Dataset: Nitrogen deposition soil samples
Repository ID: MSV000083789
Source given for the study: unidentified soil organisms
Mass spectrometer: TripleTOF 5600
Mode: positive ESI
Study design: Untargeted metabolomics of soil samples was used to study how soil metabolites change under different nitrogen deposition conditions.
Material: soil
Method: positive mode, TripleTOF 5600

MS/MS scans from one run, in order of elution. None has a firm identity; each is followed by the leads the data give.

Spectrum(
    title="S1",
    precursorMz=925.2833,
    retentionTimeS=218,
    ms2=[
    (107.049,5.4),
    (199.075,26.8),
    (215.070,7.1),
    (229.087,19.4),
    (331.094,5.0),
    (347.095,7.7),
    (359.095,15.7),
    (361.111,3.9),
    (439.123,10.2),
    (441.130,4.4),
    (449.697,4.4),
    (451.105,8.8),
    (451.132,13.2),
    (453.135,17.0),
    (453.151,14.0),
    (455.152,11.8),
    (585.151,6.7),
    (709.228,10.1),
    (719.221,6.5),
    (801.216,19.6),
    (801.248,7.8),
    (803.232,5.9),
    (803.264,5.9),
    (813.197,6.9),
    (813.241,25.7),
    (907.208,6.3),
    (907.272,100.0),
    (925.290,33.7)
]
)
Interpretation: C56H45O13+; most likely C56H44O13 as [M+H]+. No structure assigned.
Peaks: 925.290 precursor; 907.272 C56H43O12+ (H2O lost); 813.197 C49H33O12+ (C7H12O lost); 803.264 C53H39O8+ (C3H6O5 lost); 803.232 C52H35O9+ (C4H10O4 lost); 801.248 C53H37O8+ (C3H8O5 lost); 709.228 C40H37O12+; 453.151 C32H21O3+; 453.135 C28H21O6+; 451.132 C32H19O3+; 451.105 C24H19O9+; 439.123 C20H23O11+; 229.087 C14H13O3+; 215.070 C13H11O3+; 199.075 C13H11O2+; 107.049 C7H7O+
Structure candidates for C56H44O13 [M+H]+, most likely first: Kobophenol A, Oc1ccc(C2Oc3cc(O)cc(C4c5c(cc(O)cc5C5C(c6ccc(O)cc6)OC(c6ccc(O)cc6)C5c5cc(O)cc(O)c5)OC4c4ccc(O)cc4)c3C2c2cc(O)cc(O)c2)cc1: 0.38; Oc1ccc(C2Oc3cc(O)cc(C4C(c5ccc(O)cc5)OC(c5ccc(O)cc5)C4c4cc(O)cc5c4C(c4cc(O)cc(O)c4)C(c4ccc(O)cc4)O5)c3C2c2cc(O)cc(O)c2)cc1: 0.10; Oc1ccc(C2Oc3cc(O)c(C4C(c5ccc(O)cc5)OC(c5ccc(O)cc5)C4c4cc(O)cc(O)c4)cc3C2c2cc(O)cc3c2C(c2cc(O)cc(O)c2)C(c2ccc(O)cc2)O3)cc1: 0.07; Nepalensinol E, Oc1ccc(C2Oc3cc(O)c(C4c5cc(C6C(c7ccc(O)cc7)OC(c7ccc(O)cc7)C6c6cc(O)cc(O)c6)c(O)cc5OC4c4ccc(O)cc4)cc3C2c2cc(O)cc(O)c2)cc1: 0.04; not listed: 0.41

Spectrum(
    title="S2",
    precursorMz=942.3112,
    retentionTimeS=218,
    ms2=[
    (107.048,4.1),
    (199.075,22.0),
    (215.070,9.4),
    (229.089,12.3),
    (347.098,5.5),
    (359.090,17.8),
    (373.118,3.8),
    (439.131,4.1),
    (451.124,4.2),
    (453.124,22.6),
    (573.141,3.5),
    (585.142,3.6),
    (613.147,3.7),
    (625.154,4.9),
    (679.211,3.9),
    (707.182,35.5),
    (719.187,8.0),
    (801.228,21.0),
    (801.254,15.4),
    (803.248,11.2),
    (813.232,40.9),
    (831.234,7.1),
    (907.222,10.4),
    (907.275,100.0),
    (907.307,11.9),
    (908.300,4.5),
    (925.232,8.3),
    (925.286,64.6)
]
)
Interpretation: The ion is C56H48NO13+. This scan alone may not settle the call.
Peaks: 925.286 C56H45O13+ (NH3 lost); 907.275 C56H43O12+ (H2O + NH3 lost); 813.232 C50H37O11+ (C6H11NO2 lost); 803.248 C49H39O11+ (C7H9NO2 lost); 719.187 C44H31O10+; 707.182 C42H29NO10+•; 451.124 C21H23O11+; 439.131 C31H19O3+; 359.090 C22H15O5+; 347.098 C14H19O10+; 229.089 C17H11N+•; 215.070 C13H11O3+; 199.075 C13H11O2+; 107.048 C7H7O+

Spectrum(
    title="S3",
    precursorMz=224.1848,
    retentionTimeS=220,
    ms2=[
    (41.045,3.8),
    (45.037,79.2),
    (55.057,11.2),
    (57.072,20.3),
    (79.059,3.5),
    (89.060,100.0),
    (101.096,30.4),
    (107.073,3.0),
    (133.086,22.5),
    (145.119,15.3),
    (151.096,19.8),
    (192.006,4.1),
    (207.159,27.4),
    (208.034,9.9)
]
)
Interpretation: [M+NH4]+ of C10H22O4, probably Triethylene glycol monobutyl ether, CCCCOCCOCCOCCO.
Peaks: 207.159 C10H23O4+ (NH3 lost); 151.096 C6H15O4+ (C4H11N lost); 101.096 C6H13O+ (C4H13NO3 lost); 89.060 C4H9O2+ (C6H17NO2 lost)
Structure candidates for C10H22O4 [M+NH4]+, most likely first: Triethylene glycol monobutyl ether, CCCCOCCOCCOCCO: 0.83; not listed: 0.17
